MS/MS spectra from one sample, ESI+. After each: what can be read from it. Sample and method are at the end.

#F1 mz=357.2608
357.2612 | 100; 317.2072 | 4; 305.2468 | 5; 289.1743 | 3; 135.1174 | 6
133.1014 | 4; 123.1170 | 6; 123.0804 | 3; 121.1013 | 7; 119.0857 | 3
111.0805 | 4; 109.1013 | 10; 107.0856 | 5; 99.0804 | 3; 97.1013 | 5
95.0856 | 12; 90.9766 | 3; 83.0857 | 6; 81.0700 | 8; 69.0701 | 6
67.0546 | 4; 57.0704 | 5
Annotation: Tentatively 2-[2-[2-(2-decoxyethoxy)ethoxy]ethoxy]ethanol, CCCCCCCCCCOCCOCCOCCOCCO or a related isomer (C18H38O5, [M+Na]+). Class: Organooxygen compounds. Another ion of the same compound would help confirm this. Estimated probability 0.54. Eluted at 6.4 min.
Peaks: 57.0704: C4H9+; 67.0546: C5H7+; 69.0701: C5H9+; 81.0700: C6H9+; 83.0857: C6H11+; 95.0856: C7H11+; 97.1013: C7H13+; 99.0804: C6H11O+; 107.0856: C8H11+; 109.1013: C8H13+; 111.0805: C7H11O+; 119.0857: C9H11+; 121.1013: C9H13+; 123.0804: C8H11O+; 123.1170: C9H15+; 133.1014: C10H13+; 135.1174: C10H15+; 357.2612: precursor

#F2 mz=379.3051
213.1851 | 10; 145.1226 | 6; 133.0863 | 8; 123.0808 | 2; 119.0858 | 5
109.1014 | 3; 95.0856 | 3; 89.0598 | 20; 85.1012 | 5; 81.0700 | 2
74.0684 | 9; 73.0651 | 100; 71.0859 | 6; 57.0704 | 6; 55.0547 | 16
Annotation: Best ion formula, uncertain: C20H43O6+. Estimated probability 0.56. Eluted at 6.4 min.
Ranked candidates for C20H42O6 [M+H]+: 4-[4-[4-[4-(4-hydroxybutoxy)butoxy]butoxy]butoxy]butan-1-ol, OCCCCOCCCCOCCCCOCCCCOCCCCO (0.35); not listed (0.65)
Peaks: 55.0547: C4H7+; 57.0704: C4H9+; 71.0859: C5H11+; 73.0651: C4H9O+; 85.1012: C6H13+; 89.0598: C4H9O2+; 119.0858: C9H11+; 133.0863: C6H13O3+; 145.1226: C8H17O2+

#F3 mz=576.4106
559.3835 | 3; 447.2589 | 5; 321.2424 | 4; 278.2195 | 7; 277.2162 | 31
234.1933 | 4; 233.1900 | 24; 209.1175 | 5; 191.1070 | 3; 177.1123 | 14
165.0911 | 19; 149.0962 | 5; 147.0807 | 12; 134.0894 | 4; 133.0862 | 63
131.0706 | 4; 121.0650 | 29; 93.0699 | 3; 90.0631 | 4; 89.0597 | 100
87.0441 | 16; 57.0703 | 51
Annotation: [M+NH4]+ of C30H54O9; best candidate, uncertain: Anapoe-X-114, CC(C)(C)CC(C)(C)c1ccc(OCCOCCOCCOCCOCCOCCOCCOCCO)cc1. Estimated probability 0.54. Eluted at 6.4 min.
Ranked candidates for C30H54O9 [M+NH4]+: Anapoe-X-114, CC(C)(C)CC(C)(C)c1ccc(OCCOCCOCCOCCOCCOCCOCCOCCO)cc1 (0.54); CCCCCCCCc1ccc(OCCOCCOCCOCCOCCOCCOCCOCCO)cc1 (0.11); not listed (0.35)
Peaks: 57.0703: C4H9+; 87.0441: C4H7O2+; 89.0597: C4H9O2+; 121.0650: C8H9O+; 131.0706: C6H11O3+; 133.0862: C6H13O3+; 147.0807: C10H11O+; 149.0962: C10H13O+; 165.0911: C10H13O2+; 177.1123: C8H17O4+; 209.1175: C12H17O3+; 233.1900: C16H25O+; 277.2162: C18H29O2+; 447.2589: C22H39O9+

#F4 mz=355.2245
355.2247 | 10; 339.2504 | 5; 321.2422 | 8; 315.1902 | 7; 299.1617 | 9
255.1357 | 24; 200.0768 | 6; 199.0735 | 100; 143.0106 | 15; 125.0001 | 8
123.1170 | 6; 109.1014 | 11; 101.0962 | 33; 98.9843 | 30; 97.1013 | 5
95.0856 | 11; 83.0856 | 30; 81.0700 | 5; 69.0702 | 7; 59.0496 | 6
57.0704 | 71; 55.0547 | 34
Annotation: C16H36O6P+; most likely C16H35O6P as [M+H]+. No structure assigned. Estimated probability 0.90. Eluted at 6.5 min.
Ranked candidates for C16H35O6P [M+H]+: CCCCOCCOP(=O)(OCCCC)OCCOCCCC (in silico) (0.21); not listed (0.79)
Peaks: 55.0547: C4H7+; 57.0704: C4H9+; 59.0496: C3H7O+; 69.0702: C5H9+; 81.0700: C6H9+; 83.0856: C6H11+; 95.0856: C7H11+; 97.1013: C7H13+; 98.9843: H4O4P+; 101.0962: C6H13O+; 109.1014: C8H13+; 123.1170: C9H15+; 125.0001: C2H6O4P+; 143.0106: C2H8O5P+; 199.0735: C6H16O5P+; 255.1357: C10H24O5P+; 299.1617: C12H28O6P+; 355.2247: precursor

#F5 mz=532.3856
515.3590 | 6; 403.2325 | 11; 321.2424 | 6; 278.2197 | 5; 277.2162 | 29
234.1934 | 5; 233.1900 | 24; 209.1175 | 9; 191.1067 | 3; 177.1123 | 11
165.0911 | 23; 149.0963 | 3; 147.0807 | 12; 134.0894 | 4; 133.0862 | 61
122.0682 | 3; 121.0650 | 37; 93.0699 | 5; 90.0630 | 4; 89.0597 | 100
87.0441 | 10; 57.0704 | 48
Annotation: [M+NH4]+ of C28H50O8, probably CC(C)(C)CC(C)(C)c1ccc(OCCOCCOCCOCCOCCOCCOCCO)cc1. Class: Benzene and substituted derivatives. Estimated probability 0.77. Eluted at 6.5 min.
Ranked candidates for C28H50O8 [M+NH4]+: CC(C)(C)CC(C)(C)c1ccc(OCCOCCOCCOCCOCCOCCOCCO)cc1 (0.77); not listed (0.23)
Peaks: 57.0704: C4H9+ from *C(C)(C)C; 87.0441: C4H7O2+; 93.0699: C7H9+; 121.0650: C8H9O+; 147.0807: C10H11O+; 165.0911: C10H13O2+; 209.1175: C12H17O3+; 233.1900: C16H25O+ from *CCOc1ccc(C(C)(C)CC(C)(C)C)cc1; 277.2162: C18H29O2+ from *CCOCCOc1ccc(C(C)(C)CC(C)(C)C)cc1; 403.2325: C20H35O8+ from *c1ccc(OCCOCCOCCOCCOCCOCCOCCO)cc1; 515.3590: C28H51O8+

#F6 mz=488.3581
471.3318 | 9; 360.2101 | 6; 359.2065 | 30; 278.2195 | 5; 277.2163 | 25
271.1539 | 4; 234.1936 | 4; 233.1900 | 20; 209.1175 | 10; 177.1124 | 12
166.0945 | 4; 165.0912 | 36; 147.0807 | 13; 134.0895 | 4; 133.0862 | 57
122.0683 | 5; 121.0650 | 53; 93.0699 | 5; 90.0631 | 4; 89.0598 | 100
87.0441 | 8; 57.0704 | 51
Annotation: [M+NH4]+ of C26H46O7, probably CC(C)(C)CC(C)(C)c1ccc(OCCOCCOCCOCCOCCOCCO)cc1. Class: Benzene and substituted derivatives. Estimated probability 0.78. Eluted at 6.5 min.
Ranked candidates for C26H46O7 [M+NH4]+: CC(C)(C)CC(C)(C)c1ccc(OCCOCCOCCOCCOCCOCCO)cc1 (0.78); not listed (0.22)
Peaks: 57.0704: C4H9+ from *C(C)(C)C; 87.0441: C4H7O2+; 93.0699: C7H9+; 121.0650: C8H9O+; 147.0807: C10H11O+; 165.0912: C10H13O2+; 209.1175: C12H17O3+; 233.1900: C16H25O+ from *CCOc1ccc(C(C)(C)CC(C)(C)C)cc1; 359.2065: C18H31O7+ from *c1ccc(OCCOCCOCCOCCOCCOCCO)cc1; 471.3318: C26H47O7+

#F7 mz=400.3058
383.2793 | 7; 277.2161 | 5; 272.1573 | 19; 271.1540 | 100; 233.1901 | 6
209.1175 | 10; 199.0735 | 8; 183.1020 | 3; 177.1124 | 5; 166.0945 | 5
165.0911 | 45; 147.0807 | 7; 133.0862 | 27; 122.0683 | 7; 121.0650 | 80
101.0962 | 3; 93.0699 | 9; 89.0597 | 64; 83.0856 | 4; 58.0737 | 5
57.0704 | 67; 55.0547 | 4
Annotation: [M+NH4]+ of C22H38O5, probably Triton X-45(n=4), CC(C)(C)CC(C)(C)c1ccc(OCCOCCOCCOCCO)cc1. Class: Benzene and substituted derivatives. Estimated probability 0.79. Eluted at 6.5 min.
Ranked candidates for C22H38O5 [M+NH4]+: Triton X-45(n=4), CC(C)(C)CC(C)(C)c1ccc(OCCOCCOCCOCCO)cc1 (0.79); not listed (0.21)
Peaks: 55.0547: C4H7+; 57.0704: C4H9+ from *C(C)(C)C; 93.0699: C7H9+; 121.0650: C8H9O+; 147.0807: C10H11O+; 165.0911: C10H13O2+; 209.1175: C12H17O3+; 271.1540: C14H23O5+ from *c1ccc(OCCOCCOCCOCCO)cc1; 383.2793: C22H39O5+

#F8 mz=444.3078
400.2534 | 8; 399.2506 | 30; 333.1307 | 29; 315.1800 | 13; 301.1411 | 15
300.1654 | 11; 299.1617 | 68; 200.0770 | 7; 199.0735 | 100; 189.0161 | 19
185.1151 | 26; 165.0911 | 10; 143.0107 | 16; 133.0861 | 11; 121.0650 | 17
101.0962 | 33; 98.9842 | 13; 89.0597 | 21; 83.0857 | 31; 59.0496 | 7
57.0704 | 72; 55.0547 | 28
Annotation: C20H47NO7P+; most likely C20H43O7P as [M+NH4]+. No structure assigned. Estimated probability 0.83. Eluted at 6.6 min.
Peaks: 55.0547: C4H7+; 57.0704: C4H9+; 59.0496: C3H7O+; 83.0857: C6H11+; 89.0597: C4H9O2+; 98.9842: H4O4P+; 101.0962: C6H13O+; 121.0650: C8H9O+; 133.0861: C6H13O3+; 143.0107: C2H8O5P+; 165.0911: C10H13O2+; 189.0161: C3H10O7P+; 199.0735: C6H16O5P+; 299.1617: C12H28O6P+; 301.1411: C11H26O7P+; 399.2506: C18H40O7P+

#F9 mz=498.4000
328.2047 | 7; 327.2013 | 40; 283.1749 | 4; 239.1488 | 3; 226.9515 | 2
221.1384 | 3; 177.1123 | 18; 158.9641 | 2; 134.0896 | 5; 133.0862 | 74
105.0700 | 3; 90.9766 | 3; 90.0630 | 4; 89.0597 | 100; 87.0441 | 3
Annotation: Tentatively CCCCCCCCCCCOCCOCCOCCOCCOCCOCCOCCO or a related isomer (C25H52O8, [M+NH4]+). Estimated probability 0.53. Eluted at 6.6 min.
Ranked candidates for C25H52O8 [M+NH4]+: CCCCCCCCCCCOCCOCCOCCOCCOCCOCCOCCO (0.53); not listed (0.47)
Peaks: 89.0597: C4H9O2+; 133.0862: C6H13O3+; 177.1123: C8H17O4+; 327.2013: C14H31O8+

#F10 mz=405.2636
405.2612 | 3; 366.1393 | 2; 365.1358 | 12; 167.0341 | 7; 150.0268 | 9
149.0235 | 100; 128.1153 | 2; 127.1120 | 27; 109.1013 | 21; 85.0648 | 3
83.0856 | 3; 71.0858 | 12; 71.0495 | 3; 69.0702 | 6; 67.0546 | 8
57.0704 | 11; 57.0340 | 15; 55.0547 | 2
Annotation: C24H37O5+; most likely C24H36O5 as [M+H]+. No structure assigned. Estimated probability 0.84. Eluted at 6.6 min.
Peaks: 57.0340: C3H5O+; 57.0704: C4H9+; 67.0546: C5H7+; 69.0702: C5H9+; 71.0858: C5H11+; 109.1013: C8H13+; 127.1120: C8H15O+; 149.0235: C8H5O3+; 167.0341: C8H7O4+; 405.2612: precursor

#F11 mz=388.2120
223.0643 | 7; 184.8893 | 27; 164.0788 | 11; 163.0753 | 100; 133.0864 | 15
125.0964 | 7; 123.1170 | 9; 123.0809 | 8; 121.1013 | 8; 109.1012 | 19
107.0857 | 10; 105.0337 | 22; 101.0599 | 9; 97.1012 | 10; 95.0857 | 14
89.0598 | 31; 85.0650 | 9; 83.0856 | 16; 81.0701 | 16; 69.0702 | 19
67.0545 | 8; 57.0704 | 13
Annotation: Best ion formula, uncertain: C22H30NO5+. Estimated probability 0.58. Eluted at 6.6 min.
Peaks: 57.0704: C4H9+; 67.0545: C5H7+; 69.0702: C5H9+; 81.0701: C6H9+; 83.0856: C6H11+; 85.0650: C5H9O+; 95.0857: C7H11+; 97.1012: C7H13+; 101.0599: C5H9O2+; 105.0337: C7H5O+; 107.0857: C8H11+; 109.1012: C8H13+; 121.1013: C9H13+; 123.0809: C8H11O+; 123.1170: C9H15+; 125.0964: C8H13O+; 163.0753: C10H11O2+

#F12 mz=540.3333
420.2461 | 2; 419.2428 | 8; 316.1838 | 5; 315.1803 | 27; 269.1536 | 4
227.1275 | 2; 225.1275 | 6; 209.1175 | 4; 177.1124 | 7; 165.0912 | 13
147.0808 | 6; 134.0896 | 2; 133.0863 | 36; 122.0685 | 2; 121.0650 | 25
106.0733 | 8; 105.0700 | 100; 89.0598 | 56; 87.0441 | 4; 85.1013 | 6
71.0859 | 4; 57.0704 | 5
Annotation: By mass alone: 165.0912 C10H13O2+, 133.0863 C6H13O3+, 121.0650 C8H9O+, 105.0700 C8H9+, 89.0598 C4H9O2+, 85.1013 C6H13+, 57.0704 C4H9+. Eluted at 6.6 min.

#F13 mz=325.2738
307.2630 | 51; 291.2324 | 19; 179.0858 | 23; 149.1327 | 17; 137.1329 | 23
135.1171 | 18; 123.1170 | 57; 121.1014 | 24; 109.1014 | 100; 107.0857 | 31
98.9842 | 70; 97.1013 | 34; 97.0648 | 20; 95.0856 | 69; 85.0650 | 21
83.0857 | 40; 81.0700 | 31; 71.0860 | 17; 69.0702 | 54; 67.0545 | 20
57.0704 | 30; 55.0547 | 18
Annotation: C20H37O3+; most likely C20H36O3 as [M+H]+. No structure assigned. Estimated probability 0.78. Eluted at 6.7 min.
Peaks: 55.0547: C4H7+; 57.0704: C4H9+; 67.0545: C5H7+; 69.0702: C5H9+; 71.0860: C5H11+; 81.0700: C6H9+; 83.0857: C6H11+; 85.0650: C5H9O+; 95.0856: C7H11+; 97.0648: C6H9O+; 97.1013: C7H13+; 107.0857: C8H11+; 109.1014: C8H13+; 121.1014: C9H13+; 123.1170: C9H15+; 135.1171: C10H15+; 137.1329: C10H17+; 149.1327: C11H17+; 291.2324: C19H31O2+; 307.2630: C20H35O2+

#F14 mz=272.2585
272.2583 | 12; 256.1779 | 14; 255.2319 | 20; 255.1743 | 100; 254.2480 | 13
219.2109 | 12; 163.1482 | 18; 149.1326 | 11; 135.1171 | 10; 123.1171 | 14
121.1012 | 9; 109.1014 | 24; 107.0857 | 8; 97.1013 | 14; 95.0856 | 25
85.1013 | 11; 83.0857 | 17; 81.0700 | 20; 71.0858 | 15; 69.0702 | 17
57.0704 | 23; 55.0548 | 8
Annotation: Composition C16H34NO2+; not identified further. Estimated probability 1.00. Eluted at 6.7 min.
Peaks: 55.0548: C4H7+; 57.0704: C4H9+; 69.0702: C5H9+; 71.0858: C5H11+; 81.0700: C6H9+; 83.0857: C6H11+; 85.1013: C6H13+; 95.0856: C7H11+; 97.1013: C7H13+; 107.0857: C8H11+; 109.1014: C8H13+; 121.1012: C9H13+; 123.1171: C9H15+; 135.1171: C10H15+; 149.1326: C11H17+; 219.2109: C16H27+; 254.2480: C16H32NO+; 255.2319: C16H31O2+; 272.2583: precursor

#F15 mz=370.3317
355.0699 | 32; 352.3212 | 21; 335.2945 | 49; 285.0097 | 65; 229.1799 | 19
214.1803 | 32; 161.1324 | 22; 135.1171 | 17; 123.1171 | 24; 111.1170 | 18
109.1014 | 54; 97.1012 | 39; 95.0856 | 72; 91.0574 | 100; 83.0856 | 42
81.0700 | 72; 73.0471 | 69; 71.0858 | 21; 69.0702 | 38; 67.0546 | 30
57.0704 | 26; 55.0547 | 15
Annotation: Composition C22H44NO3+; not identified further. Estimated probability 0.98. Eluted at 6.7 min.
Peaks: 55.0547: C4H7+; 57.0704: C4H9+; 67.0546: C5H7+; 69.0702: C5H9+; 71.0858: C5H11+; 81.0700: C6H9+; 83.0856: C6H11+; 95.0856: C7H11+; 97.1012: C7H13+; 109.1014: C8H13+; 111.1170: C8H15+; 123.1171: C9H15+; 135.1171: C10H15+; 161.1324: C12H17+; 214.1803: C12H24NO2+; 229.1799: C13H25O3+; 335.2945: C22H39O2+; 352.3212: C22H42NO2+

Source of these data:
Acquired on: Q Exactive
Study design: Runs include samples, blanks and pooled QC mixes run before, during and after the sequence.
Run type: blank
Dataset: Laboratory UC Berkeley Metabolomics
Keywords: metabolomics, LC/MS
